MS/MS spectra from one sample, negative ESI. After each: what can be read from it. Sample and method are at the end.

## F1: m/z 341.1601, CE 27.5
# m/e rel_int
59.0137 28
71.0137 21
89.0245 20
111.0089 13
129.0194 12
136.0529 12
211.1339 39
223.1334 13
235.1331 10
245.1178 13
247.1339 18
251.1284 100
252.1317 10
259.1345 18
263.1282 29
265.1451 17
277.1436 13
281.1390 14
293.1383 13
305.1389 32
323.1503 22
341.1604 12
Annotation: Assigned ions: 323.1503 C17H23O6-, 247.1339 C15H19O3-, 211.1339 C12H19O3-, 89.0245 C3H5O3-, 71.0137 C3H3O2-, 59.0137 C2H3O2-. The ion is C17H25O7-.

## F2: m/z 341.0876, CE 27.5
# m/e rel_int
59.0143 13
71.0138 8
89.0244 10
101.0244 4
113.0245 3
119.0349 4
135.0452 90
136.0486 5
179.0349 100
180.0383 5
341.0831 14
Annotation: [M-H]- of C15H18O9; probably Caffeic acid 3-glucoside, O=C(O)C=Cc1ccc(O)c(OC2OC(CO)C(O)C(O)C2O)c1 or a near isomer. Class: Organooxygen compounds. (p = 0.87).
Ranked candidates for C15H18O9 [M-H]-: Glucocaffeic acid, O=C(O)C=Cc1ccc(OC2OC(CO)C(O)C(O)C2O)c(O)c1, p=10%; Caffeic acid hexoside, O=C(C=Cc1ccc(O)c(O)c1)OC1OC(CO)C(O)C(O)C1O, p=10%; Caffeic acid 3-glucoside, O=C(O)C=Cc1ccc(O)c(OC2OC(CO)C(O)C(O)C2O)c1, p=6%; something else, p=74%

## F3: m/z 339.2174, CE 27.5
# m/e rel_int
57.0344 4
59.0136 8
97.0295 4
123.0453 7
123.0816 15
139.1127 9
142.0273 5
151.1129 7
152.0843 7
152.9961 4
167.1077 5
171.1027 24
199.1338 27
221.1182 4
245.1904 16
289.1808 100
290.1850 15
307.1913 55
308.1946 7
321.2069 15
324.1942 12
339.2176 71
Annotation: Assigned ions: 199.1338 C11H19O3-, 171.1027 C9H15O3-, 139.1127 C9H15O-, 123.0816 C8H11O-, 123.0453 C7H7O2-, 59.0136 C2H3O2-. C19H31O5-; most likely C19H32O5 as [M-H]-. No structure assigned.

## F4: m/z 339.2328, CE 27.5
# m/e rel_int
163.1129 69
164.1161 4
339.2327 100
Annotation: Tentatively 2,2`-Methylenebis(6-tert-butyl-p-cresol), Cc1cc(Cc2cc(C)cc(C(C)(C)C)c2O)c(O)c(C(C)(C)C)c1 or a related isomer (C23H32O2, [M-H]-). Class: Benzene and substituted derivatives. (p = 0.69).
Ranked candidates for C23H32O2 [M-H]-: 2,2`-Methylenebis(6-tert-butyl-p-cresol), Cc1cc(Cc2cc(C)cc(C(C)(C)C)c2O)c(O)c(C(C)(C)C)c1, p=48%; 2-[(2-hydroxy-5-pentylphenyl)methyl]-4-pentylphenol, CCCCCc1ccc(O)c(Cc2cc(CCCCC)ccc2O)c1, p=3%; something else, p=49%

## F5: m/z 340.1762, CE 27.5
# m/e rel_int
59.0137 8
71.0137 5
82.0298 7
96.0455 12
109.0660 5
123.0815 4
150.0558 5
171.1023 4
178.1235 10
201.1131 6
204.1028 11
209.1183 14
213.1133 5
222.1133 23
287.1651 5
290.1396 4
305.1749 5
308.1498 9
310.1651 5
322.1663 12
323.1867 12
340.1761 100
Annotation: Fragments: 322.1663 C17H24NO5-, 222.1133 C12H16NO3-, 209.1183 C12H17O3-, 96.0455 C5H6NO-. C17H26NO6-; most likely C17H27NO6 as [M-H]-. No structure assigned. (p = 0.89).

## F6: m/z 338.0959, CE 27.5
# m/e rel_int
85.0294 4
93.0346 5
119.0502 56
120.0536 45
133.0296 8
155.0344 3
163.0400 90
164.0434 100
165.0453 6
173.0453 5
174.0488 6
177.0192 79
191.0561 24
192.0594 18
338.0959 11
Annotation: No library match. Formula: undetermined. Fragments with one fitting formula: 119.0502 C8H7O-, 93.0346 C6H5O-.

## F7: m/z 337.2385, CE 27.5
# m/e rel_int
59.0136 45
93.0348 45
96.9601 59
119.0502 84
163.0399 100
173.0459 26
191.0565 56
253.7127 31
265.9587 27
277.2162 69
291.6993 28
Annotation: Fragments: 163.0399 C9H7O3-, 119.0502 C8H7O-, 93.0348 C6H5O-, 59.0136 C2H3O2-. The ion is C20H33O4-.

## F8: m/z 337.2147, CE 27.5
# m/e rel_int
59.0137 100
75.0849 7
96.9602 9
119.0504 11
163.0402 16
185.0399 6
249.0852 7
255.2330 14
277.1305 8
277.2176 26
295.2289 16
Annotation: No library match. Ranked ion formulas (unconfirmed): C16H34O5P-, score 0.63. Top candidate: [M-H]- of C16H35O5P. If C16H34O5P-: fragment formulas: 255.2330 C16H31O2-, 119.0504 C8H7O-, 59.0137 C2H3O2-.

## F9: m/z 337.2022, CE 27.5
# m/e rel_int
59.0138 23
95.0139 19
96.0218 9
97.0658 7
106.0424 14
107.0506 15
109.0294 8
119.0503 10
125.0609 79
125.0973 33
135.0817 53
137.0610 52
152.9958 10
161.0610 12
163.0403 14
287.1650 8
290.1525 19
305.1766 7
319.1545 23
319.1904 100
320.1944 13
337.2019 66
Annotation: Fragment formulas: 135.0817 C9H11O-, 125.0609 C7H9O2-. C19H29O5-; most likely C19H30O5 as [M-H]-. No structure assigned. (p = 0.95).

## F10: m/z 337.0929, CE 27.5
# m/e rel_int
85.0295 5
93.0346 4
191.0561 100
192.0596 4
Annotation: Main product ions: 191.0561 C7H11O6-, 93.0346 C6H5O-, 85.0295 C4H5O2-. C16H17O8-; most likely C16H18O8 as [M-H]-. No structure assigned. Class: Organooxygen compounds. (p = 0.86).
Ranked candidates for C16H18O8 [M-H]-: O=C(C=Cc1ccc(O)cc1)OC1CC(O)(C(=O)O)CC(O)C1O, p=30%; O=C(C=Cc1ccc(O)cc1)OC1(C(=O)O)CC(O)C(O)C(O)C1, p=17%; O=C(C=Cc1ccc(O)cc1)OC(=O)C1(O)CC(O)C(O)C(O)C1, p=12%; something else, p=41%

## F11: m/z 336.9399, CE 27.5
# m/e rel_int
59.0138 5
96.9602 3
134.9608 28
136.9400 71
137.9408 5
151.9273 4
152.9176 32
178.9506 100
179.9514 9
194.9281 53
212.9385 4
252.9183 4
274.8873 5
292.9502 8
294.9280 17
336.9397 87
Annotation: Reads as inorganic or metal-containing ion. (p = 0.80).

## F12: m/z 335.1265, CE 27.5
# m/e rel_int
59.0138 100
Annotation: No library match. Ranked ion formulas (unconfirmed): C14H24O7P-, score 0.71. Top candidate: [M-H]- of C14H25O7P. Fragments with one fitting formula: 59.0138 C2H3O2-.

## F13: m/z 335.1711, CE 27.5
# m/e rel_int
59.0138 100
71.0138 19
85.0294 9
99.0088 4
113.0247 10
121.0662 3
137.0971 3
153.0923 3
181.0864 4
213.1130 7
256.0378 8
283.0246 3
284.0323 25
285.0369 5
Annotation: Fragments: 113.0247 C5H5O3-, 71.0138 C3H3O2-, 59.0138 C2H3O2-. C15H27O8-; most likely C15H28O8 as [M-H]-. No structure assigned. (p = 0.83).

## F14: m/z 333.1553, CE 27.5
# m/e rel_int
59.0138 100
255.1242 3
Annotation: C15H25O8-; most likely C15H26O8 as [M-H]-. No structure assigned. (p = 0.73).

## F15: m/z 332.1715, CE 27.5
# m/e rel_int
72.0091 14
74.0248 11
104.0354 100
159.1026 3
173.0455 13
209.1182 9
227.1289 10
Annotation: Fragment formulas: 173.0455 C7H9O5-, 104.0354 C3H6NO3-, 72.0091 C2H2NO2-. C15H26NO7-; most likely C15H27NO7 as [M-H]-. No structure assigned. (p = 0.88).

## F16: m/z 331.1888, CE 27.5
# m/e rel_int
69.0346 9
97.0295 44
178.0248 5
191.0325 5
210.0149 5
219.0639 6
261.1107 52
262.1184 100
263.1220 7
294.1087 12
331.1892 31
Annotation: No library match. Formula: undetermined. Fragments with one fitting formula: 97.0295 C5H5O2-, 69.0346 C4H5O-.

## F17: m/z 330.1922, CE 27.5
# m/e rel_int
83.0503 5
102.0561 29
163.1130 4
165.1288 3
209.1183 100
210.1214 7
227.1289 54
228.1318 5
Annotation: Main product ions: 227.1289 C12H19O4-, 209.1183 C12H17O3-, 102.0561 C4H8NO2-, 83.0503 C5H7O-. Ion formula probably C16H28NO6-. (p = 0.65).

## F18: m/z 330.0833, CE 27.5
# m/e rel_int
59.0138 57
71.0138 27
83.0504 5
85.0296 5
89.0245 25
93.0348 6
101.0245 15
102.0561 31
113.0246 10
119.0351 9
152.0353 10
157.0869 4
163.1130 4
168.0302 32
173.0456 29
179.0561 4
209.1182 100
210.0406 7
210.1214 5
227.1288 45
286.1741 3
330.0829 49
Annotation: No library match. Formula: undetermined. Mass differences fit C6H10O5 to 168.0302. Fragments with one fitting formula: 102.0561 C4H8NO2-, 101.0245 C4H5O3-, 89.0245 C3H5O3-, 71.0138 C3H3O2-, 59.0138 C2H3O2-.

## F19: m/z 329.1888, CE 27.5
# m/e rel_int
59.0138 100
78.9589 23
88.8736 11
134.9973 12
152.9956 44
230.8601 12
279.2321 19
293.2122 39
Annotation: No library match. Formula: undetermined. Mass differences fit HCl to 293.2122. Fragments with one fitting formula: 59.0138 C2H3O2-.

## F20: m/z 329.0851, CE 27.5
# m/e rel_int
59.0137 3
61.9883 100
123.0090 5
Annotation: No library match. Formula: undetermined.

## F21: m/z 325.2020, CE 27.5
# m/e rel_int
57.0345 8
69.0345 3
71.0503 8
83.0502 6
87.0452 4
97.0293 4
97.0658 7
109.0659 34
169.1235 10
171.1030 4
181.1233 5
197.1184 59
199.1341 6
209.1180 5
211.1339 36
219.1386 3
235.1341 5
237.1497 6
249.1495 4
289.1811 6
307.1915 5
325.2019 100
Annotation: Fragments: 211.1339 C12H19O3-, 197.1184 C11H17O3-, 109.0659 C7H9O-. Tentatively the lipid FA 18:3;O3 (C18H30O5, [M-H]-). (p = 0.67).

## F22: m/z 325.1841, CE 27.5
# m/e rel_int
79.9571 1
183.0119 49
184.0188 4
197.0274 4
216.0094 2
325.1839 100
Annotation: Tentatively 4-dodecan-6-ylbenzenesulfonic acid, CCCCCCC(CCCCC)c1ccc(S(=O)(=O)O)cc1 or a related isomer (C18H30O3S, [M-H]-). Class: Benzene and substituted derivatives. (p = 0.52).
Ranked candidates for C18H30O3S [M-H]-: 4-dodecan-3-ylbenzenesulfonic acid, CCCCCCCCCC(CC)c1ccc(S(=O)(=O)O)cc1, p=30%; 4-dodecan-2-ylbenzenesulfonic acid, CCCCCCCCCCC(C)c1ccc(S(=O)(=O)O)cc1, p=9%; 4-dodecan-6-ylbenzenesulfonic acid, CCCCCCC(CCCCC)c1ccc(S(=O)(=O)O)cc1, p=3%; 4-(4,6,8-trimethylnonan-3-yl)benzenesulfonic acid, CCC(c1ccc(S(=O)(=O)O)cc1)C(C)CC(C)CC(C)C, p=3%; something else, p=55%

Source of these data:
Organism listed for the study: Broussonetia papyrifera
MS platform: Q Exactive
Data set: Reference metabolome of Broussonetia papyrifera, several tissues, redundant spectra removed
